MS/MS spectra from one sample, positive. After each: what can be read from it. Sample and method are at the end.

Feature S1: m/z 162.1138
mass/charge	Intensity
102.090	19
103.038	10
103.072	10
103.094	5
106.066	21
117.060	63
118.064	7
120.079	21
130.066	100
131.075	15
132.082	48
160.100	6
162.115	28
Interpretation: The ion is C7H16NO3+. A better scan would help confirm this. Much of the strong signal is not assigned to this ion. Retention time: 16 s.

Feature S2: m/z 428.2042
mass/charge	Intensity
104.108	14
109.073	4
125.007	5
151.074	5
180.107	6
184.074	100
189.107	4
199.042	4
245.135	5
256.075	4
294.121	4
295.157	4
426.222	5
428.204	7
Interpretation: Fragment formulas: 184.074 C5H15NO4P+, 104.108 C5H14NO+. Probably LPC 9:1;O2, C17H34NO9P, as [M+H]+. Confidence 0.79. Retention time: 174 s.

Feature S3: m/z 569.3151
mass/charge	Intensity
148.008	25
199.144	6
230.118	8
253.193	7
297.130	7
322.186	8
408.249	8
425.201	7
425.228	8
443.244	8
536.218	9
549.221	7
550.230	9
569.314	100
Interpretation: Ion formula probably C24H50NaO13+. Another ion of the same compound would help confirm this. Retention time: 194 s.

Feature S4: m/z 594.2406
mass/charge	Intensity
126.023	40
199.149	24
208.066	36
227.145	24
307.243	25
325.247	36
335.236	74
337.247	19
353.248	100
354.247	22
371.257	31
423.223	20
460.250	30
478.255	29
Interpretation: Assigned ions: 353.248 C24H33O2+, 335.236 C24H31O+. Likely formula C26H43NO10S2 ([M+H]+, ion C26H44NO10S2+). Class: Steroids and steroid derivatives. Confidence 0.70. Retention time: 195 s.
Chance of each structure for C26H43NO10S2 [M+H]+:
CC(CCC(=O)NCCS(=O)(=O)O)C1CCC2C3C(=O)CC4CC(OS(=O)(=O)O)CCC4(C)C3CC(O)C12C (in silico) 0.10
none of these 0.90

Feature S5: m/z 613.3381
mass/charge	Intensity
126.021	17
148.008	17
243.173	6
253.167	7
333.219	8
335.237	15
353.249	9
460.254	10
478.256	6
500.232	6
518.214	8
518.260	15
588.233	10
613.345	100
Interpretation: Ion formula probably C26H54NaO14+. Another ion of the same compound would help confirm this. Retention time: 197 s.

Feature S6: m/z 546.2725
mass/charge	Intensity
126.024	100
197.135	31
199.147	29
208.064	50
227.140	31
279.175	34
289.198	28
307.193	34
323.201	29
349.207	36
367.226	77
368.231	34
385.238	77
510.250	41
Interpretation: Main product ions: 385.238 C24H33O4+, 367.226 C24H31O3+, 208.064 C7H14NO4S+, 126.024 C2H8NO3S+. Likely formula C26H43NO9S ([M+H]+, ion C26H44NO9S+). Class: Steroids and steroid derivatives. Confidence 0.79. Retention time: 210 s.

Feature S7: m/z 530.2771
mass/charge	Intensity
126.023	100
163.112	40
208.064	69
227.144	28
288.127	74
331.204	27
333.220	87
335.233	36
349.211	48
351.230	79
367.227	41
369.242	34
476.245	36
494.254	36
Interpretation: Peaks explained: 369.242 C24H33O3+, 367.227 C24H31O3+, 227.144 C16H19O+, 208.064 C7H14NO4S+, 163.112 C11H15O+, 126.023 C2H8NO3S+. Likely formula C26H43NO8S ([M+H]+, ion C26H44NO8S+). Class: Steroids and steroid derivatives. Confidence 0.83. Retention time: 216 s.
Chance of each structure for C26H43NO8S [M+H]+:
CC(C=CC(=O)NCCS(=O)(=O)O)C1CCC2C3C(O)C(O)C4CC(O)CCC4(C)C3CC(O)C12C 0.16
none of these 0.84

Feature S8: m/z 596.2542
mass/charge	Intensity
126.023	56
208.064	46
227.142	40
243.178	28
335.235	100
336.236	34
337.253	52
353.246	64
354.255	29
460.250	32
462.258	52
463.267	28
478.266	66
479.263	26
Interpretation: [M+H]+ of C26H45NO10S2; a weak lead is 3-Sulfocholyltaurine, CC(CCC(=O)NCCS(=O)(=O)O)C1CCC2C3C(O)CC4CC(OS(=O)(=O)O)CCC4(C)C3CC(O)C12C or something close to it. Class: Steroids and steroid derivatives. Confidence 0.50. Retention time: 218 s.

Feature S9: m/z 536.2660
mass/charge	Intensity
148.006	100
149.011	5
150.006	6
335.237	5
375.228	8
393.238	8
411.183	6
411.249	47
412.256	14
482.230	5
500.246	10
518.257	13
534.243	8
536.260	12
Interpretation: Losses from the precursor: H2O to 518.257. [M+Na]+ of C26H43NO7S; a weak lead is CC(CCC(=O)NCCS(=O)(=O)O)C1CCC2C3C(O)CC4CC(O)CCC4(C)C3CC(=O)C12C or something close to it. Class: Steroids and steroid derivatives. Confidence 0.60. Retention time: 218 s.

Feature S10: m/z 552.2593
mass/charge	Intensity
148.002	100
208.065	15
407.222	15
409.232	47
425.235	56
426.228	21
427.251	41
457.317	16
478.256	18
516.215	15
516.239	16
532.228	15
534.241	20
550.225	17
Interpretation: Losses from the precursor: 2 H2O to 516.239. Ion formula probably C26H43NNaO8S+. Class: Steroids and steroid derivatives. Confidence 0.60. Retention time: 219 s.

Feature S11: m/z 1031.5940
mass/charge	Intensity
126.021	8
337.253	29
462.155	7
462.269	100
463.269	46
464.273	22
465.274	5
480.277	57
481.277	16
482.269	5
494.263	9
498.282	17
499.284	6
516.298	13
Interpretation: The ion is C52H91N2O14S2+. A better scan would help confirm this. Confidence 0.98. Retention time: 222 s.
Chance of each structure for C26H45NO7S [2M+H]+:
Taurocholic acid, CC(CCC(=O)NCCS(=O)(=O)O)C1CCC2C3C(O)CC4CC(O)CCC4(C)C3CC(O)C12C 0.18
CC(CCC(=O)NCCS(=O)(=O)O)C1C(O)CC2C3C(O)CC4CC(O)CCC4(C)C3CCC21C 0.04
CC(CCC(=O)NCCS(=O)(=O)O)C1CCC2C3C(O)CC4CC(O)CCC4(C)C3C(O)CC12C 0.03
none of these 0.75

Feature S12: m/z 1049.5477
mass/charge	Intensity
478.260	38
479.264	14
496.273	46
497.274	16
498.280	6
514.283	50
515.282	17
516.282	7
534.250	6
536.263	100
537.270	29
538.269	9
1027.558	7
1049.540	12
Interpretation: The ion is C52H86N2NaO14S2+. Class: Steroids and steroid derivatives. Confidence 0.99. Retention time: 239 s.

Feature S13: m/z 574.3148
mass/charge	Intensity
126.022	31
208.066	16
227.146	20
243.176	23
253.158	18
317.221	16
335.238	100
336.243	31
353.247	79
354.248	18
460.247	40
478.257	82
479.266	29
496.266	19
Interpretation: Tentative formulas, best first: C28H49NO9P+ (score 0.13, explains 96%). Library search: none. Retention time: 239 s.

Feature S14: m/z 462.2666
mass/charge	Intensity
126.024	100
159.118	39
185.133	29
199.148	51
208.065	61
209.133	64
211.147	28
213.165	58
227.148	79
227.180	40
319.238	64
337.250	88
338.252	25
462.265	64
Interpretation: Assigned ions: 227.148 C13H23OS+, 209.133 C16H17+, 208.065 C7H14NO4S+, 126.024 C2H8NO3S+. Ion formula probably C26H40NO4S+. Confidence 0.64. Retention time: 252 s.

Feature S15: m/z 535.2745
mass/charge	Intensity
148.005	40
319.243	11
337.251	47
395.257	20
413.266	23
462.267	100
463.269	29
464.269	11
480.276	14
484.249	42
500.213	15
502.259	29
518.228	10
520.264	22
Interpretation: Ion formula probably C27H44NaO7S+. Another ion of the same compound would help confirm this. Confidence 0.66. Retention time: 256 s.

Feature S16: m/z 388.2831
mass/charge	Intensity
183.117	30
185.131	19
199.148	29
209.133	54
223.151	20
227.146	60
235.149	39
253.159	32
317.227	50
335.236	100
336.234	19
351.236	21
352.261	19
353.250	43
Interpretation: Losses from the precursor: H2O + NH3 to 353.250. Tentative formulas, best first: C24H38NO3+ (score 0.77, explains 62%). The first would be C24H37NO3 as [M+H]+. Under C24H38NO3+: assigned ions: 335.236 C24H31O+, 227.146 C16H19O+. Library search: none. Retention time: 257 s.

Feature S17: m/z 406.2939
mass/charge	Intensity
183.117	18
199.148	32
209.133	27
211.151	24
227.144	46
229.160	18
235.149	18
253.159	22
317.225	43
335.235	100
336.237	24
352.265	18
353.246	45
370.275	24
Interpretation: Losses from the precursor: 2 H2O to 370.275, 3 H2O to 352.265. The ion is C24H40NO4+. Retention time: 259 s.

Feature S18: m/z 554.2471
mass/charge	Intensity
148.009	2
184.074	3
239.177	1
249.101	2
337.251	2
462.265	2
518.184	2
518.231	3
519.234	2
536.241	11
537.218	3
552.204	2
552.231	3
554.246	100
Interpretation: Losses from the precursor: H2O to 536.241, 2 H2O to 518.231. No confident formula. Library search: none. Retention time: 260 s.

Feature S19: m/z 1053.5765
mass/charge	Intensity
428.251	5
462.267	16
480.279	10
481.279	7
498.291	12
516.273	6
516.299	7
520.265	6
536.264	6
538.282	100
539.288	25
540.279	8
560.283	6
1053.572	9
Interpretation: The ion is C52H90N2NaO14S2+. Much of the strong signal is not assigned to this ion. Retention time: 262 s.

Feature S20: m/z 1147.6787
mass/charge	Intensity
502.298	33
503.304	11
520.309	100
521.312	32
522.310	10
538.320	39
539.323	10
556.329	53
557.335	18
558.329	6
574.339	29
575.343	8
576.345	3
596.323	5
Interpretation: The ion is C58H103N2O16S2+. Another ion of the same compound would help confirm this. Much of the strong signal is not assigned to this ion. Retention time: 265 s.

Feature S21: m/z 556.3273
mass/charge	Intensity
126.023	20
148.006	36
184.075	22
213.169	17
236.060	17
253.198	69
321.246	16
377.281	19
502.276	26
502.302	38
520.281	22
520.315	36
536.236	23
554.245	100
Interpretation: Losses from the precursor: 3 H2O to 502.302. Ion formula probably C29H50NO7S+. Class: Steroids and steroid derivatives. Confidence 0.85. Retention time: 266 s.

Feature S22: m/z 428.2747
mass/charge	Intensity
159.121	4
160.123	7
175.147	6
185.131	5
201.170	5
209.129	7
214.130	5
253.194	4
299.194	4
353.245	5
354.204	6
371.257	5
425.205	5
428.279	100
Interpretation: Losses from the precursor: C2H5NO2 to 353.245. Ion formula probably C26H38NO4+. A better scan would help confirm this. Retention time: 272 s.

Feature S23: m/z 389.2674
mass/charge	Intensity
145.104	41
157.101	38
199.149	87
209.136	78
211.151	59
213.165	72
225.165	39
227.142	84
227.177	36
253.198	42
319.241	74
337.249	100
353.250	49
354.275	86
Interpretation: Losses from the precursor: 2 H2O to 353.250. Fragment formulas: 353.250 C24H33O2+, 253.198 C19H25+, 225.165 C17H21+, 213.165 C16H21+, 211.151 C16H19+, 199.149 C15H19+. The ion is C24H37O4+. Retention time: 273 s.

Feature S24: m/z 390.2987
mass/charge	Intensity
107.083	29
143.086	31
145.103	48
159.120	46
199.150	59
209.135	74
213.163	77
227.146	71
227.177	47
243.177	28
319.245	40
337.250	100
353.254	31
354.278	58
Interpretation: Losses from the precursor: 2 H2O to 354.278. The ion is C24H40NO3+. A better scan would help confirm this. Retention time: 275 s.

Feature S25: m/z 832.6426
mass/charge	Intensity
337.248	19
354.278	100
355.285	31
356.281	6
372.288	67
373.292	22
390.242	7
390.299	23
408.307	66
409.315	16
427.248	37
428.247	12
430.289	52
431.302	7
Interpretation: Ion formula probably C48H86N3O8+. Another ion of the same compound would help confirm this. Confidence 0.74. Retention time: 277 s.

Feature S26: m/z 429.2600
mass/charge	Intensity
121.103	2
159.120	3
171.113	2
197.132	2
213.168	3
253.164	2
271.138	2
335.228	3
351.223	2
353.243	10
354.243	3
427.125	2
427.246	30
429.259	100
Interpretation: Ion formula probably C24H38NaO5+. Retention time: 280 s.

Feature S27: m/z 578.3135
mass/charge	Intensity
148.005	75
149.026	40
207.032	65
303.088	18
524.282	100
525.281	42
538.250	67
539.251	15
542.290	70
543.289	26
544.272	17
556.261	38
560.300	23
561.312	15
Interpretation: Likely formula C29H49NO7S ([M+Na]+, ion C29H49NNaO7S+). Class: Steroids and steroid derivatives. Confidence 0.77. Retention time: 291 s.
Chance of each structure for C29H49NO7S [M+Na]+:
CC(=CCCC(C)C1CCC2C3C(O)CC4CC(O)CCC4(C)C3CC(O)C12C)C(=O)NCCS(=O)(=O)O (in silico) 0.14
none of these 0.86

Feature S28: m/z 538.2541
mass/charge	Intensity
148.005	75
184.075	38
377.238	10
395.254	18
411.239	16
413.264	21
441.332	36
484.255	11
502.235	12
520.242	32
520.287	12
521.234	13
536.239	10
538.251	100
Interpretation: Losses from the precursor: NH3 to 521.234, 2 H2O to 502.235. No confident formula. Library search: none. Retention time: 291 s.

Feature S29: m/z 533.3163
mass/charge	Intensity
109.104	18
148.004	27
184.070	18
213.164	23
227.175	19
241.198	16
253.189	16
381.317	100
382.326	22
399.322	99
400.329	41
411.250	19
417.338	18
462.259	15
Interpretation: The ion is C27H49O8S+. A better scan would help confirm this. Retention time: 292 s.

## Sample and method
Source given for the study: animalia
Instrument: maXis
Preparation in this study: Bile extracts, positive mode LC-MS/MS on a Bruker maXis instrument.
Method: positive mode LC-MS/MS, maXis
Material: bile
Study: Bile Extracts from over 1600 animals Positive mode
Keywords: Bile Acids, Animals, Bile Salts
